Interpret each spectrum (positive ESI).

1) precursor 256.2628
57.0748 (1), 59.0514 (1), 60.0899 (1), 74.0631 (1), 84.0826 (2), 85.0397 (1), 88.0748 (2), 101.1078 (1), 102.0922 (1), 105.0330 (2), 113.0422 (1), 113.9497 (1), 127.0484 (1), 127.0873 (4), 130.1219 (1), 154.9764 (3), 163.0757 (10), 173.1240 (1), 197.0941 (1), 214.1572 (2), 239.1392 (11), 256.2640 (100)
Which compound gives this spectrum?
Tentative composition C16H34NO+. Eluted at 2.4 min.

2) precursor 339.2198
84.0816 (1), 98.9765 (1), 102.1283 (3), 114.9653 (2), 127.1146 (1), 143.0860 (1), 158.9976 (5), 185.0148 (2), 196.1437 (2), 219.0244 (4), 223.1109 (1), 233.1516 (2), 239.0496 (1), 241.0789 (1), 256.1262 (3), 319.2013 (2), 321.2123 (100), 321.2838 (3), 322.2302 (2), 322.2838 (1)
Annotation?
Formula candidates: C17H31N4OS+ (score 0.29, explains 49%). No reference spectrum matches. Eluted at 2.4 min.

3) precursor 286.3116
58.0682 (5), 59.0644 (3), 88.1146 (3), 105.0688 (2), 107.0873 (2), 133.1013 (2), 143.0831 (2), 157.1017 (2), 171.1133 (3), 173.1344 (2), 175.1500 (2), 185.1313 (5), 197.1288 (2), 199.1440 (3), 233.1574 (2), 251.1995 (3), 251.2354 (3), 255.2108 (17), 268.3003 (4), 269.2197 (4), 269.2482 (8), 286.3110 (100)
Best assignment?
No confident formula. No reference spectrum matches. Eluted at 2.5 min.

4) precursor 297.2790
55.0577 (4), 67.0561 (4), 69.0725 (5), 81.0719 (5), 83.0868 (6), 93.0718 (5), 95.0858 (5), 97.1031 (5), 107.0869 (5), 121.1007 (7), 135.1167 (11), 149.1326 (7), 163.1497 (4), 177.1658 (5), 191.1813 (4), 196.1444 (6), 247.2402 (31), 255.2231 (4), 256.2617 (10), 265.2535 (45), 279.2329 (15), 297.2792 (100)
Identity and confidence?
Ion formula C19H37O2+; adduct and structure open. This scan alone may not settle the call. Eluted at 2.5 min.

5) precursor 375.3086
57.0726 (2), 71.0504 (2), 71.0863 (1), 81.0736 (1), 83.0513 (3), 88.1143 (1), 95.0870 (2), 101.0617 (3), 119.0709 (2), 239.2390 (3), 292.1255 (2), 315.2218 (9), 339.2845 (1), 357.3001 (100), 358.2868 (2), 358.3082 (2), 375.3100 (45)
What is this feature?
Precursor loses H2O to 357.3001. Formula candidates: C21H43O5+ (score 0.94, explains 49%). If right, neutral C21H42O5, [M+H]+. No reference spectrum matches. Eluted at 2.5 min.

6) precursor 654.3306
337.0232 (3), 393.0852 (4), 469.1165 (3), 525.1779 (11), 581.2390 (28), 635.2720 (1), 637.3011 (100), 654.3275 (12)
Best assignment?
Tentative composition C33H54NO8P2+. This scan alone may not settle the call. Eluted at 2.5 min.

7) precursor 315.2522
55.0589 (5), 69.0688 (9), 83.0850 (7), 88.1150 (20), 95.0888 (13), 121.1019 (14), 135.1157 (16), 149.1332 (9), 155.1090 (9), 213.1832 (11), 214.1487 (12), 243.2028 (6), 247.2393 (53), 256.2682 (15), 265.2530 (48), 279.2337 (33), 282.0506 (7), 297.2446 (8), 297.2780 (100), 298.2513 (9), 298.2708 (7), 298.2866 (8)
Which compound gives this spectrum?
Tentative composition C18H35O4+. Another ion of the same compound would help confirm this. Eluted at 2.5 min.

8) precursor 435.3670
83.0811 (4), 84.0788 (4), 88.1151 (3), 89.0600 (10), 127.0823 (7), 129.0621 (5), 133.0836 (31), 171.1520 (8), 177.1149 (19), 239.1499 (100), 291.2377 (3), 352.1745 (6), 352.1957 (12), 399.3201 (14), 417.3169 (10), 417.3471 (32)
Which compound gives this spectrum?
Ion C24H51O6+, likely [M+H]+ of C24H50O6; structure open. Eluted at 2.5 min.

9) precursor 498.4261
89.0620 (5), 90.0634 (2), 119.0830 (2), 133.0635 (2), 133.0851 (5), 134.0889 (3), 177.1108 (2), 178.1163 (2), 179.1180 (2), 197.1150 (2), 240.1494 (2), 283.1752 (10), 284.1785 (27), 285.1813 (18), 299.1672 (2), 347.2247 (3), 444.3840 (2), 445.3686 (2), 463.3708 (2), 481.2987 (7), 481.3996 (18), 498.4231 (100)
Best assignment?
Tentative composition C26H58NO7+. The selected precursor is its M+2 isotope peak. Eluted at 2.5 min.

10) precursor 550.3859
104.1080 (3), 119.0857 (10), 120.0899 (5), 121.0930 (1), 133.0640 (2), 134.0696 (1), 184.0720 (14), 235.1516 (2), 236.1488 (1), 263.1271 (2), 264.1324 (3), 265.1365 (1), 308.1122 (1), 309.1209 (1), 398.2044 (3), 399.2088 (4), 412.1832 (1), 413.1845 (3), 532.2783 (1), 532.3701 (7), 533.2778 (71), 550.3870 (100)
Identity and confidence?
Ion formula C28H57NO7P+; adduct and structure open. Eluted at 2.5 min.

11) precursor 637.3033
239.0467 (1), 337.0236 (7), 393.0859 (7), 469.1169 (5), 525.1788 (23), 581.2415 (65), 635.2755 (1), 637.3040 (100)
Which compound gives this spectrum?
Tentative composition C33H51O8P2+. Another ion of the same compound would help confirm this. (p = 0.68). Eluted at 2.5 min.
Annotated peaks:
- 637.3040 = C33H51O8P2+ (precursor)
- 581.2415 = C29H43O8P2+
- 525.1788 = C25H35O8P2+
- 469.1169 = C21H27O8P2+
- 393.0859 = C15H23O8P2+
- 337.0236 = C11H15O8P2+

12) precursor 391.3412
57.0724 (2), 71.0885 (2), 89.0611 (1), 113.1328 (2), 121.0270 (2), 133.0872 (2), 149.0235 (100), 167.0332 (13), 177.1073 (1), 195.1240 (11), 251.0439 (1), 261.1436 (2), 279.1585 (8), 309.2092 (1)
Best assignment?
Ion formula C22H47O5+; adduct and structure open. This scan alone may not settle the call. Eluted at 2.5 min.

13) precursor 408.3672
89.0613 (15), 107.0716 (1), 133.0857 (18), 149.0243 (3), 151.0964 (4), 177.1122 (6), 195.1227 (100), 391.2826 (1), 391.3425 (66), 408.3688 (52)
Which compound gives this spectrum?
Tentatively 2-[2-[2-(2-tetradecoxyethoxy)ethoxy]ethoxy]ethanol, CCCCCCCCCCCCCCOCCOCCOCCOCCO or a related isomer (C22H46O5, [M+NH4]+). Class: Organooxygen compounds. (p = 0.51). Eluted at 2.5 min.
Annotated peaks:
- 408.3688 = C22H50NO5+ (precursor)
- 391.3425 = C22H47O5+
- 195.1227 = C8H19O5+
Possible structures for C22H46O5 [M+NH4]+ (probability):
- 2-[2-[2-(2-tetradecoxyethoxy)ethoxy]ethoxy]ethanol, CCCCCCCCCCCCCCOCCOCCOCCOCCO: 51%
- other: 49%

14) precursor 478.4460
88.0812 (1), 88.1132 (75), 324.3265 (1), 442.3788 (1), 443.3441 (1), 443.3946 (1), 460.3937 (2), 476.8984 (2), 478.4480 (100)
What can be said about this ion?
By mass alone: 88.1132 C5H14N+. No confident formula. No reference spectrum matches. Eluted at 2.6 min.

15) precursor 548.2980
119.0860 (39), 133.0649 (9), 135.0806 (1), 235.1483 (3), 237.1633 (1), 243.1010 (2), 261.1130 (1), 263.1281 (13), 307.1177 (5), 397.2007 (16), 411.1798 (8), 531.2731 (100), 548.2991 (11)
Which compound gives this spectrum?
Ion C33H42NO6+, likely [M+NH4]+ of C33H38O6; structure open. (p = 0.90). Eluted at 2.6 min.
Annotated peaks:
- 548.2991 = C33H42NO6+ (precursor)
- 531.2731 = C33H39O6+
- 411.1798 = C24H27O6+
- 397.2007 = C24H29O5+
- 307.1177 = C16H19O6+
- 263.1281 = C15H19O4+
- 133.0649 = C9H9O+
- 119.0860 = C9H11+

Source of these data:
Source: Homo sapiens
Study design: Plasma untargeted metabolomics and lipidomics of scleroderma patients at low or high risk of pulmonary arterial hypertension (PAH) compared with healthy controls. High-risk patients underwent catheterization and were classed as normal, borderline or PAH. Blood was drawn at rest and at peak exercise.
Sample metadata: treatment: peak exercise; material: plasma; method: reversed-phase LC-MS, positive mode, QTOF; clinical group: scleroderma, low risk of PAH
Dataset: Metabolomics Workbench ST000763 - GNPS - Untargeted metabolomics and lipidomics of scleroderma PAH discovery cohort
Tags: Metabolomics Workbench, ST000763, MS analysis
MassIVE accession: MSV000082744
